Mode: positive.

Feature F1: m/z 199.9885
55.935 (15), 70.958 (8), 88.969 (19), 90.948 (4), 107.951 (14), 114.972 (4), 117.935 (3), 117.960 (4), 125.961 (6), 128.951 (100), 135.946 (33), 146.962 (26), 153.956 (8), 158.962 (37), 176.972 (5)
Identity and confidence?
Likely inorganic or metal-containing ion. (p = 0.80). Elutes at 5.3 min.

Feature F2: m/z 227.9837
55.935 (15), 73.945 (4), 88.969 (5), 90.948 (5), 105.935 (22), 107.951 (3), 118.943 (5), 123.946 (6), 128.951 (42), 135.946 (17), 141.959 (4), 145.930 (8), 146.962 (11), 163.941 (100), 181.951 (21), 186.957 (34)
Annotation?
Likely inorganic or metal-containing ion. (p = 0.80). Elutes at 5.4 min.

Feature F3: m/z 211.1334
55.055 (4), 67.055 (9, C5H7+), 69.034 (10, C4H5O+), 69.070 (3), 71.050 (5, C4H7O+), 79.055 (5, C6H7+), 81.070 (9, C6H9+), 91.054 (10, C7H7+), 93.070 (11, C7H9+), 95.086 (11, C7H11+), 105.070 (32, C8H9+), 107.086 (68, C8H11+), 109.102 (52, C8H13+), 111.044 (3), 111.985 (4), 113.060 (4), 115.039 (6, C5H7O3+ (loss of C7H12)), 119.086 (25, C9H11+ (loss of C3H8O3)), 123.117 (11, C9H15+ (loss of C3H4O3)), 128.951 (73), 129.055 (3), 131.086 (5, C10H11+ (loss of C2H8O3)), 133.065 (3), 133.102 (100, C10H13+ (loss of C2H6O3)), 142.078 (3), 146.962 (24), 147.117 (39, C11H15+ (loss of CH2O2 + H2O)), 149.096 (3), 151.112 (21, C10H15O+ (loss of C2H4O2)), 157.101 (8, C12H13+ (loss of 3 H2O)), 165.127 (4, C11H17O+ (loss of CH2O2)), 167.108 (5, C10H15O2+ (loss of C2H4O)), 175.112 (28, C12H15O+ (loss of 2 H2O)), 193.123 (44, C12H17O2+ (loss of H2O)), 211.131 (11, C12H19O3+ precursor)
Annotation?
Likely formula C12H18O3 ([M+H]+, ion C12H19O3+). (p = 0.77). Elutes at 5.6 min.

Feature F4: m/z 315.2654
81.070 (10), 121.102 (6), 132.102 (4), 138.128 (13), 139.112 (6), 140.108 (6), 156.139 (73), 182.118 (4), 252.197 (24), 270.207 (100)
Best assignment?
Neutral losses: C2H7N to 270.207. Tentative formulas, best first: C17H35N2O3+ (score 0.89, explains 94%). The first would be C17H34N2O3 as [M+H]+. If C17H35N2O3+: assigned ions: 270.207 C15H28NO3+, 252.197 C15H26NO2+, 156.139 C9H18NO+, 140.108 C8H14NO+, 139.112 C9H15O+, 138.128 C9H16N+, 132.102 C6H14NO2+, 121.102 C9H13+, 81.070 C6H9+. Elutes at 5.9 min.

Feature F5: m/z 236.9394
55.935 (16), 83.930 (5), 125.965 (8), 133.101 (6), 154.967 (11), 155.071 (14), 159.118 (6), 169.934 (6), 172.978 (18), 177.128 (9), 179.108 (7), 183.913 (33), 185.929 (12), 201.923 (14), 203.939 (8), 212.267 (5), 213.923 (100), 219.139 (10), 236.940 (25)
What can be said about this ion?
Likely inorganic or metal-containing ion. (p = 0.80). Elutes at 5.9 min.

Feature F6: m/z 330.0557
129.996 (6, C4H4NO2S+), 141.012 (34, C5H5N2OS+), 144.045 (100, C9H6NO+ (piece *C(=O)c1c[nH]c2ccccc12)), 169.007 (7, C6H5N2O2S+), 187.018 (8), 273.034 (15, C13H9N2O3S+ (loss of C2H3NO)), 284.050 (11, C14H10N3O2S+ (loss of CH2O2)), 330.055 (8, C15H12N3O4S+ precursor)
Which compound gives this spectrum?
[M+H]+ of C15H11N3O4S, probably Indolokine A3, O=C(O)CNC(=O)c1csc(C(=O)c2c[nH]c3ccccc23)n1. (p = 0.79). Elutes at 6.2 min.
Structure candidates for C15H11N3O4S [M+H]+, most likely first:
  Indolokine A3, O=C(O)CNC(=O)c1csc(C(=O)c2c[nH]c3ccccc23)n1: 0.79
  other: 0.21

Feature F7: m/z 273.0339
111.986 (3), 129.996 (25, C4H4NO2S+ (piece *c1nc(C(=O)O)cs1)), 144.045 (100, C9H6NO+ (piece *C(=O)c1c[nH]c2ccccc12)), 273.034 (21, C13H9N2O3S+ precursor)
What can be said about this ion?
[M+H]+ of C13H8N2O3S, probably Indolokine A5, O=C(O)c1csc(C(=O)c2c[nH]c3ccccc23)n1. Likely class: Indoles and derivatives. (p = 0.73). Elutes at 6.4 min.
Structure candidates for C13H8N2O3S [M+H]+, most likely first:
  Indolokine A5, O=C(O)c1csc(C(=O)c2c[nH]c3ccccc23)n1: 0.73
  1H-indole-3-carbonyl 1,3-thiazole-4-carboxylate, O=C(OC(=O)c1c[nH]c2ccccc12)c1cscn1: 0.03
  other: 0.24

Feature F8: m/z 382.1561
182.050 (60, C6H8N5S+), 194.050 (28, C7H8N5S+), 250.113 (100, C11H16N5S+ (piece *n1cnc2c(NCC=C(C)C)nc(SC)nc21)), 382.156 (36, C16H24N5O4S+ precursor)
What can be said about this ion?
[M+H]+ of C16H23N5O4S, probably CSc1nc(NCC=C(C)C)c2ncn(C3OC(CO)C(O)C3O)c2n1. (p = 0.78). Elutes at 6.4 min.
Structure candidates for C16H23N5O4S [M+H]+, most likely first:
  CSc1nc(NCC=C(C)C)c2ncn(C3OC(CO)C(O)C3O)c2n1: 0.78
  other: 0.22

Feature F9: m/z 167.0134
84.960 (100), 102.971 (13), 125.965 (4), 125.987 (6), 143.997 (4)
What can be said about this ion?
Likely inorganic or metal-containing ion. (p = 0.80). Elutes at 6.4 min.

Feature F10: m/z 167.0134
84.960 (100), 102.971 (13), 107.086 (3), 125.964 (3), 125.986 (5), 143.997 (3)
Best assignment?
Likely inorganic or metal-containing ion. (p = 0.80). Elutes at 6.8 min.

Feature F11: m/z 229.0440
86.006 (35, C3H4NS+), 144.045 (100, C9H6NO+ (piece *C(=O)c1c[nH]c2ccccc12)), 163.941 (4), 229.044 (25, C12H9N2OS+ precursor)
What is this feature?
[M+H]+ of C12H8N2OS, probably Indothiazinone, O=C(c1nccs1)c1c[nH]c2ccccc12. (p = 0.80). Elutes at 6.8 min.
Structure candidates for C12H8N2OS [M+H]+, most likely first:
  Indothiazinone, O=C(c1nccs1)c1c[nH]c2ccccc12: 0.80
  other: 0.20

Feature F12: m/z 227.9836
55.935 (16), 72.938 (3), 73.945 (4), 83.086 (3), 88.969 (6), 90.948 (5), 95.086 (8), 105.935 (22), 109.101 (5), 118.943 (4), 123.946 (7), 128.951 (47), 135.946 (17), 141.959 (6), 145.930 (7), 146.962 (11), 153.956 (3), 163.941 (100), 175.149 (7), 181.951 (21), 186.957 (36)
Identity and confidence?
Likely inorganic or metal-containing ion. (p = 0.80). Elutes at 6.8 min.

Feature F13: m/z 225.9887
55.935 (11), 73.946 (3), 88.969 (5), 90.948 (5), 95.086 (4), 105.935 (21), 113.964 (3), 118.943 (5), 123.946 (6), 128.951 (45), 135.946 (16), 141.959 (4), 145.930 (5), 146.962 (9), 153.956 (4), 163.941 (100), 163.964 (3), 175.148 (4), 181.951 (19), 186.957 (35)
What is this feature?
Likely inorganic or metal-containing ion. (p = 0.80). Elutes at 7.4 min.

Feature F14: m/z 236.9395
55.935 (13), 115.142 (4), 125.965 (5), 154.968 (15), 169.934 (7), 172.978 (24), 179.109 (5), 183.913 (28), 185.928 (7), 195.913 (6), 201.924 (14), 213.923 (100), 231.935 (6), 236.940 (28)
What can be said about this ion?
Likely inorganic or metal-containing ion. (p = 0.80). Elutes at 7.4 min.

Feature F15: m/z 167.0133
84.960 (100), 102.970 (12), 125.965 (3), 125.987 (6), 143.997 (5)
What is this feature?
Likely inorganic or metal-containing ion. (p = 0.80). Elutes at 7.5 min.

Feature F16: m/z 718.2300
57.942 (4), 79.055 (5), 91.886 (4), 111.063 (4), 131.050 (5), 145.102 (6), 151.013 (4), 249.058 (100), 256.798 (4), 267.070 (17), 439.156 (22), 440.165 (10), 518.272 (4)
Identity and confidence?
Unknown. Elutes at 7.7 min.

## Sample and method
Source given for the study: AH 48
Mass spectrometer: Q Exactive
Dataset: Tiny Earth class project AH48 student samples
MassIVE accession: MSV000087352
